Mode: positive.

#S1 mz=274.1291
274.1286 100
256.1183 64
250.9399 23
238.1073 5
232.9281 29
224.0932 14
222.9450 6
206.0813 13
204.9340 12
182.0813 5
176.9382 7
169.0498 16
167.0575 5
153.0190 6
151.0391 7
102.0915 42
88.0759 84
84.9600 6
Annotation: Likely formula C12H19NO6 ([M+H]+, ion C12H20NO6+). (p = 0.72). Retention time: 0.9 min.
Annotated peaks: 274.1286 C12H20NO6+ (precursor); 256.1183 C12H18NO5+ (loss of H2O); 238.1073 C12H16NO4+ (loss of 2 H2O); 206.0813 C11H12NO3+ (loss of CH8O3); 182.0813 C9H12NO3+ (loss of C3H8O3); 169.0498 C8H9O4+; 102.0915 C5H12NO+; 88.0759 C4H10NO+

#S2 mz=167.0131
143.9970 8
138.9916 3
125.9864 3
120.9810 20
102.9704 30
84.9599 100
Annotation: Reads as inorganic or metal-containing ion. (p = 0.80). Retention time: 1.0 min.

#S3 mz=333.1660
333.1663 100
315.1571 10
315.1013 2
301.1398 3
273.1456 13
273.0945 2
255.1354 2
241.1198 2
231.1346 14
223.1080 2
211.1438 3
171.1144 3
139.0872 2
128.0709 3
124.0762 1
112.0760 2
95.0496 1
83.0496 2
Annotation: Likely formula C14H24N2O7 ([M+H]+, ion C14H25N2O7+). (p = 0.75). Retention time: 1.0 min.
Annotated peaks: 333.1663 C14H25N2O7+ (precursor); 301.1398 C13H21N2O6+ (loss of CH4O); 273.1456 C12H21N2O5+ (loss of C2H4O2); 231.1346 C10H19N2O4+; 223.1080 C11H15N2O3+; 211.1438 C11H19N2O2+; 139.0872 C7H11N2O+; 128.0709 C6H10NO2+; 124.0762 C7H10NO+; 112.0760 C6H10NO+; 95.0496 C6H7O+; 83.0496 C5H7O+

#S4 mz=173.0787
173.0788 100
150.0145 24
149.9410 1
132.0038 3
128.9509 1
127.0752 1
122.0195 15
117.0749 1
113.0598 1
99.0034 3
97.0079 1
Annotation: Best ion formula, uncertain: C6H14NaO4+. A better scan would help confirm this. Retention time: 1.0 min.

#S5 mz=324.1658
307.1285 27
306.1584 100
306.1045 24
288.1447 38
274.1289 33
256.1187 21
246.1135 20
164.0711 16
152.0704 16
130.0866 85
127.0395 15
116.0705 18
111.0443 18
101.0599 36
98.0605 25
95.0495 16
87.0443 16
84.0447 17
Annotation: Likely formula C13H25NO8 ([M+H]+, ion C13H26NO8+). A better scan would help confirm this. (p = 0.86). Retention time: 1.1 min.
Annotated peaks: 288.1447 C13H22NO6+ (loss of 2 H2O); 274.1289 C12H20NO6+ (loss of CH6O2); 256.1187 C12H18NO5+ (loss of CH8O3); 164.0711 C9H10NO2+; 152.0704 C8H10NO2+; 130.0866 C6H12NO2+; 127.0395 C6H7O3+; 116.0705 C5H10NO2+; 111.0443 C6H7O2+; 101.0599 C5H9O2+; 98.0605 C5H8NO+; 95.0495 C6H7O+; 87.0443 C4H7O2+; 84.0447 C4H6NO+

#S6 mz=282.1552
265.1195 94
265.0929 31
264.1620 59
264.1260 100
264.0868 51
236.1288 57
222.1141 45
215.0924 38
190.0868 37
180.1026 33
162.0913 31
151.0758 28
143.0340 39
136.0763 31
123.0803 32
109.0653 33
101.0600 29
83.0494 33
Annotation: Best ion formula, uncertain: C11H24NO7+. Another ion of the same compound would help confirm this. Retention time: 1.1 min.

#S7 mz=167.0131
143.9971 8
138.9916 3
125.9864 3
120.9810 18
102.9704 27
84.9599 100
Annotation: Reads as inorganic or metal-containing ion. (p = 0.80). Retention time: 1.1 min.

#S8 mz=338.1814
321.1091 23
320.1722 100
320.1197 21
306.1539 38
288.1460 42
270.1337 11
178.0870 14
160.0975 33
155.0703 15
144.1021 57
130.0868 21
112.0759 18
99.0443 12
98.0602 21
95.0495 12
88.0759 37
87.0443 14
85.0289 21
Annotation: Best ion formula, uncertain: C14H28NO8+. (p = 0.78). Retention time: 1.1 min.
Annotated peaks: 320.1722 C14H26NO7+ (loss of H2O); 270.1337 C13H20NO5+ (loss of CH8O3); 178.0870 C10H12NO2+; 160.0975 C7H14NO3+; 155.0703 C8H11O3+; 144.1021 C7H14NO2+; 130.0868 C6H12NO2+; 112.0759 C6H10NO+; 99.0443 C5H7O2+; 98.0602 C5H8NO+; 95.0495 C6H7O+; 88.0759 C4H10NO+; 87.0443 C4H7O2+; 85.0289 C4H5O2+
Possible structures for C14H27NO8 [M+H]+ (probability): 0.13 COC1OC(CCN2CC(O)C(O)C(CO)C2)C(O)C(O)C1O; 0.06 COC1OC(C)C(NC2C(O)C(O)C(O)C(CO)C2O)CC1O; 0.06 COC1OC(CO)C(CN2CC(O)C(O)C(CO)C2)C(O)C1O; 0.04 COC1OC(CCN2CC(O)C(O)C(O)C2C)C(O)C(O)C1O; 0.71 none of these

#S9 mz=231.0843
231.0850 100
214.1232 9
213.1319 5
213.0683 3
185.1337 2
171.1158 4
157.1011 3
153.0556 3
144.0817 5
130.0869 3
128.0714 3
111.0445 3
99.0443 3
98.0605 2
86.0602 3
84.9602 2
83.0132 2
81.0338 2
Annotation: Low-mass fragments fit 157.1011 C12H13+, 128.0714 C6H10NO2+, 98.0605 C5H8NO+, 86.0602 C4H8NO+, 81.0338 C5H5O+. Retention time: 1.1 min.

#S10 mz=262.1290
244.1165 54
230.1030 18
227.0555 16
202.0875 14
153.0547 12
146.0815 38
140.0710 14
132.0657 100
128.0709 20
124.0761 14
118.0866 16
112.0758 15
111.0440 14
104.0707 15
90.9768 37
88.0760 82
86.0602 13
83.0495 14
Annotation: Likely formula C11H19NO6 ([M+H]+, ion C11H20NO6+). (p = 0.83). Retention time: 1.1 min.
Annotated peaks: 230.1030 C10H16NO5+ (loss of CH4O); 153.0547 C8H9O3+; 146.0815 C6H12NO3+; 140.0710 C7H10NO2+; 132.0657 C5H10NO3+; 128.0709 C6H10NO2+; 124.0761 C7H10NO+; 118.0866 C5H12NO2+; 112.0758 C6H10NO+; 111.0440 C6H7O2+; 104.0707 C4H10NO2+; 88.0760 C4H10NO+; 86.0602 C4H8NO+; 83.0495 C5H7O+

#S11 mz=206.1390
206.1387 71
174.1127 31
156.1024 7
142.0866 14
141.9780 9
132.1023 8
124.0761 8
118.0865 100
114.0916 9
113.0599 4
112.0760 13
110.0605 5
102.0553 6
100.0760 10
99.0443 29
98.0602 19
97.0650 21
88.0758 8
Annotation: Composition C9H20NO4+; not identified further. A better scan would help confirm this. (p = 0.93). Retention time: 1.2 min.
Annotated peaks: 206.1387 C9H20NO4+ (precursor); 174.1127 C8H16NO3+ (loss of CH4O); 156.1024 C8H14NO2+ (loss of CH6O2); 142.0866 C7H12NO2+ (loss of C2H8O2); 132.1023 C6H14NO2+ (loss of C3H6O2); 124.0761 C7H10NO+ (loss of C2H10O3); 118.0865 C5H12NO2+ (loss of C4H8O2); 114.0916 C6H12NO+ (loss of C3H8O3); 112.0760 C6H10NO+ (loss of C3H10O3); 110.0605 C6H8NO+ (loss of C3H12O3); 102.0553 C4H8NO2+; 100.0760 C5H10NO+; 99.0443 C5H7O2+; 98.0602 C5H8NO+; 97.0650 C6H9O+; 88.0758 C4H10NO+

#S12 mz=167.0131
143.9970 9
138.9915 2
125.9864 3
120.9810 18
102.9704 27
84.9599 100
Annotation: Reads as inorganic or metal-containing ion. (p = 0.80). Retention time: 1.2 min.

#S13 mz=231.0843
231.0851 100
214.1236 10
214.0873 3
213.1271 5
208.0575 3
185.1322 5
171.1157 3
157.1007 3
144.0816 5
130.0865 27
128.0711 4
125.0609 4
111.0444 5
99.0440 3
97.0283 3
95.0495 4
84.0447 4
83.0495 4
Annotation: Best ion formula, uncertain: C8H16NaO6+. Another ion of the same compound would help confirm this. Retention time: 1.2 min.

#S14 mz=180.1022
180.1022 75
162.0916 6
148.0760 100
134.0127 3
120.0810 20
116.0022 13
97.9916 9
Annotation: Likely formula C10H13NO2 ([M+H]+, ion C10H14NO2+). (p = 0.74). Retention time: 1.2 min.
Annotated peaks: 180.1022 C10H14NO2+ (precursor); 162.0916 C10H12NO+ (loss of H2O); 148.0760 C9H10NO+ (loss of CH4O); 120.0810 C8H10N+ (loss of C2H4O2)

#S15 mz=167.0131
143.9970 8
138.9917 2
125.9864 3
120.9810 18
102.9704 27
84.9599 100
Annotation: Reads as inorganic or metal-containing ion. (p = 0.80). Retention time: 1.3 min.

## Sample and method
Source given for the study: environmental samples
Mass spectrometer: Q Exactive
Study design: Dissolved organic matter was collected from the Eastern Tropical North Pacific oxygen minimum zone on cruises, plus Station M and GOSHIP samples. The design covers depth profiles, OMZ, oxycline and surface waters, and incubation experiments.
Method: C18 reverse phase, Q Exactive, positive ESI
Setting: Station M
Material: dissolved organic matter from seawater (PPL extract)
Extract: solid phase extraction (PPL), methanol
Dataset: Lab ETNP 2017 and 2018
Repository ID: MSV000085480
